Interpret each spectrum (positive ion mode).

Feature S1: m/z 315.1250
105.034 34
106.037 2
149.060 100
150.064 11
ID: [M+H]+ of C18H18O5; probably Diethylene glycol dibenzoate, O=C(OCCOCCOC(=O)c1ccccc1)c1ccccc1 or a near isomer. Eluted at 304 s.
Possible structures for C18H18O5 [M+H]+ (probability): Diethylene glycol dibenzoate, O=C(OCCOCCOC(=O)c1ccccc1)c1ccccc1 (0.48); something else (0.52)
Assigned peaks: m/z 105.034 C7H5O+; m/z 149.060 C9H9O2+

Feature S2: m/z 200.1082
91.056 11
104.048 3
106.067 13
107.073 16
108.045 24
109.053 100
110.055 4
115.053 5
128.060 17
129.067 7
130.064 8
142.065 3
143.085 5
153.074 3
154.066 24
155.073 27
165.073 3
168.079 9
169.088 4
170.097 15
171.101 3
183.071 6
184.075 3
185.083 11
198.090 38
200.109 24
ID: Likely formula C13H13NO ([M+H]+, ion C13H14NO+). Class: Benzene and substituted derivatives. A better scan would help confirm this. Eluted at 307 s.
Possible structures for C13H13NO [M+H]+ (probability): 4-(2-methylanilino)phenol, Cc1ccccc1Nc1ccc(O)cc1 (0.17); something else (0.83)
Assigned peaks: m/z 91.056 C7H7+; m/z 106.067 C7H8N+; m/z 108.045 C6H6NO+; m/z 115.053 C9H7+; m/z 130.064 C9H8N+; m/z 143.085 C11H11+; m/z 154.066 C11H8N+; m/z 168.079 C12H10N+; m/z 170.097 C12H12N+; m/z 200.109 C13H14NO+ precursor

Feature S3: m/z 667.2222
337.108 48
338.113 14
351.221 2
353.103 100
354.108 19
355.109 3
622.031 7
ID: Ranked ion formulas (unconfirmed): C31H39O16+ (score 0.58, explains 84%); C38H35O11+ (score 0.09, explains 84%). Top candidate: [M+H]+ of C31H38O16. Assuming C31H39O16+: main product ions: 353.103 C20H17O6+, 337.108 C20H17O5+. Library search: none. Eluted at 309 s.

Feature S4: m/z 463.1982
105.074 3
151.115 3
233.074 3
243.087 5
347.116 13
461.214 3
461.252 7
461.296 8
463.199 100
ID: Best ion formula, uncertain: C22H32NaO9+. A better scan would help confirm this. Eluted at 322 s.

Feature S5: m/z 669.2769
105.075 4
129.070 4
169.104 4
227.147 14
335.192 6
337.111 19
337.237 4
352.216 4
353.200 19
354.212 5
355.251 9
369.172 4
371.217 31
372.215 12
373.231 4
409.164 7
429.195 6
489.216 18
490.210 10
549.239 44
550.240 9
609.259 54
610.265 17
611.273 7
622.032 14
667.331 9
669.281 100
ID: Likely formula C30H46O15 ([M+Na]+, ion C30H46NaO15+). Eluted at 324 s.
Assigned peaks: m/z 353.200 C19H29O6+; m/z 355.251 C20H35O5+; m/z 371.217 C21H32NaO4+; m/z 409.164 C15H30NaO11+; m/z 429.195 C17H33O12+; m/z 549.239 C28H37O11+; m/z 669.281 C30H46NaO15+ precursor

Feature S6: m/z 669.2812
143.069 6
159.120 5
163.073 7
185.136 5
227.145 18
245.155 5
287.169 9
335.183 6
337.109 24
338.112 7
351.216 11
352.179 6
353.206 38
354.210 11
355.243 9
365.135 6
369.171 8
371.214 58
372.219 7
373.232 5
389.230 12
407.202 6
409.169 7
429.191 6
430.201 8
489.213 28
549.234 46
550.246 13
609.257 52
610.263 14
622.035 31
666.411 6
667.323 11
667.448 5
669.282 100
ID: Likely formula C30H46O15 ([M+Na]+, ion C30H46NaO15+). A better scan would help confirm this. Eluted at 326 s.
Assigned peaks: m/z 163.073 C8H12NaO2+; m/z 227.145 C16H19O+; m/z 245.155 C16H21O2+; m/z 353.206 C21H30NaO3+; m/z 369.171 C20H26NaO5+; m/z 373.232 C21H34NaO4+; m/z 407.202 C20H32NaO7+; m/z 429.191 C22H30NaO7+; m/z 489.213 C24H34NaO9+; m/z 669.282 C30H46NaO15+ precursor

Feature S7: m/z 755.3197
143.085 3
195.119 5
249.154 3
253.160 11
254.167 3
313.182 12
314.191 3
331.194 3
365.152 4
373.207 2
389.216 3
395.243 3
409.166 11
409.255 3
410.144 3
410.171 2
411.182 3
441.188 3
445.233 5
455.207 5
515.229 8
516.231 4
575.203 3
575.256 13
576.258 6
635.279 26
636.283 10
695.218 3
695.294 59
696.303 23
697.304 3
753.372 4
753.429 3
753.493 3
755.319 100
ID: Mass differences fit C2H4O2 to 695.294, C6H12O6 to 575.256. Ranked ion formulas (unconfirmed): C47H47O9+ (score 0.09, explains 90%); C30H51N4O18+ (score 0.09, explains 90%). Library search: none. Eluted at 331 s.

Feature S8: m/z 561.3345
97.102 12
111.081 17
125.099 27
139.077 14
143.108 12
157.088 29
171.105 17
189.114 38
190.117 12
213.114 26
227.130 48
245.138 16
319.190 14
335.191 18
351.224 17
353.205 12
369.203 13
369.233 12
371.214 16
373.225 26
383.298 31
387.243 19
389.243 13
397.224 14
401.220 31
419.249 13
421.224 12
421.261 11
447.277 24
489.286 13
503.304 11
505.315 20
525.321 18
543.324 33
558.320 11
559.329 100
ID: Best ion formula, uncertain: C28H49O11+. A better scan would help confirm this. Eluted at 333 s.

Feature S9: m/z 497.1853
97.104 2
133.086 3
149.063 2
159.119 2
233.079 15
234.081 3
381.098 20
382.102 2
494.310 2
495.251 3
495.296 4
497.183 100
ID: Likely formula C25H30O9 ([M+Na]+, ion C25H30NaO9+). Class: Benzene and substituted derivatives. Eluted at 339 s.
Assigned peaks: m/z 133.086 C6H13O3+; m/z 159.119 C12H15+; m/z 381.098 C19H18NaO7+; m/z 497.183 C25H30NaO9+ precursor

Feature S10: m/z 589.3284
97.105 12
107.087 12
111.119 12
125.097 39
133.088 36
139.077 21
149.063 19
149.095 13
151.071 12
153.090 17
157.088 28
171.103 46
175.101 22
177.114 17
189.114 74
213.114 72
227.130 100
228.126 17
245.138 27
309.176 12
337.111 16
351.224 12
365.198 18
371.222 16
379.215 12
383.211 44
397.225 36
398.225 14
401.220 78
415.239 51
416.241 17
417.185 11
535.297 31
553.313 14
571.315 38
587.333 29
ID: Best ion formula, uncertain: C29H49O12+. Eluted at 340 s.
Assigned peaks: m/z 107.087 C8H11+; m/z 125.097 C8H13O+; m/z 133.088 C6H13O3+; m/z 139.077 C8H11O2+; m/z 149.095 C10H13O+; m/z 153.090 C9H13O2+; m/z 157.088 C8H13O3+; m/z 171.103 C9H15O3+; m/z 177.114 C8H17O4+; m/z 189.114 C9H17O4+; m/z 213.114 C11H17O4+; m/z 227.130 C12H19O4+; m/z 245.138 C12H21O5+; m/z 337.111 C13H21O10+; m/z 365.198 C20H29O6+; m/z 379.215 C21H31O6+; m/z 383.211 C20H31O7+; m/z 397.225 C21H33O7+; m/z 401.220 C20H33O8+; m/z 535.297 C29H43O9+; m/z 571.315 C29H47O11+

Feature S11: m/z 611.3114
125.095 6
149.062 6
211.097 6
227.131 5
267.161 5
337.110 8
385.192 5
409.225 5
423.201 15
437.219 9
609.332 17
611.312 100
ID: Best ion formula, uncertain: C29H48NaO12+. A better scan would help confirm this. Eluted at 340 s.
Assigned peaks: m/z 149.062 C9H9O2+; m/z 267.161 C15H23O4+

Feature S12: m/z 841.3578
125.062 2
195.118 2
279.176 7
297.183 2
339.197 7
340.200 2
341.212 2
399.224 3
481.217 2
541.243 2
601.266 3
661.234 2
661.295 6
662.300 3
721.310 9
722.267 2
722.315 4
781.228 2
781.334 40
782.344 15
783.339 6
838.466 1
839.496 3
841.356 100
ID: Mass differences fit C2H4O2 to 781.334, C6H12O6 to 661.295. Formula: undetermined. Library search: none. Eluted at 342 s.

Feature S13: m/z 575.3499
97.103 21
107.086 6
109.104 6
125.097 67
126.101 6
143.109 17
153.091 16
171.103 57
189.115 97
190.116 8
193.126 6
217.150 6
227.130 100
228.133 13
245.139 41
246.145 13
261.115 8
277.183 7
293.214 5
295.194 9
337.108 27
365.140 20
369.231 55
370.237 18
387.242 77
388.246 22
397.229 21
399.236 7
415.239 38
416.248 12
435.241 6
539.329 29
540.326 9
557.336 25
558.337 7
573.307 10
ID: Best ion formula, uncertain: C29H51O11+. Eluted at 343 s.
Assigned peaks: m/z 97.103 C7H13+; m/z 107.086 C8H11+; m/z 125.097 C8H13O+; m/z 153.091 C9H13O2+; m/z 171.103 C9H15O3+; m/z 189.115 C9H17O4+; m/z 227.130 C12H19O4+; m/z 245.139 C12H21O5+; m/z 261.115 C15H17O4+; m/z 277.183 C17H25O3+; m/z 293.214 C18H29O3+; m/z 295.194 C17H27O4+; m/z 369.231 C20H33O6+; m/z 387.242 C20H35O7+; m/z 399.236 C21H35O7+; m/z 557.336 C29H49O10+

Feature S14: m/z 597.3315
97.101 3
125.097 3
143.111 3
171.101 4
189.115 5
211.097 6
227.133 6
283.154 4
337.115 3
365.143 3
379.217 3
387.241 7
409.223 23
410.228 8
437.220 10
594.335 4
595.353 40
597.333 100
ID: Best ion formula, uncertain: C29H50NaO11+. Eluted at 345 s.
Assigned peaks: m/z 97.101 C7H13+; m/z 125.097 C8H13O+; m/z 387.241 C20H35O7+; m/z 437.220 C21H34NaO8+; m/z 597.333 C29H50NaO11+ precursor

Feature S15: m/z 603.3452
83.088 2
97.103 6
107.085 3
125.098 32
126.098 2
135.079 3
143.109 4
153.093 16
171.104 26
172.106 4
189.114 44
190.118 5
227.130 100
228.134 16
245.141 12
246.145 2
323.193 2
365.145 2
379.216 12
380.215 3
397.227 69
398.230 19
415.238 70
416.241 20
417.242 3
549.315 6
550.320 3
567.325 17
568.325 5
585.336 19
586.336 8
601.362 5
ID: Best ion formula, uncertain: C30H51O12+. Eluted at 348 s.
Assigned peaks: m/z 97.103 C7H13+; m/z 125.098 C8H13O+; m/z 153.093 C9H13O2+; m/z 171.104 C9H15O3+; m/z 189.114 C9H17O4+; m/z 227.130 C12H19O4+; m/z 245.141 C12H21O5+; m/z 379.216 C21H31O6+; m/z 397.227 C21H33O7+; m/z 415.238 C21H35O8+

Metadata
Sample origin: Homo sapiens
Instrument: maXis
Preparation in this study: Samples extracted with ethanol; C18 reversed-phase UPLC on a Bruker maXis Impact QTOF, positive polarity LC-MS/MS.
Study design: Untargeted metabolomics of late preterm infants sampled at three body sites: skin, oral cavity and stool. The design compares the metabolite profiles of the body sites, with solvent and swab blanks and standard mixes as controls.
Method: C18 RP-UPLC maXis Impact positive mode
Clinical group: healthy late preterm infant
Material: skin swab
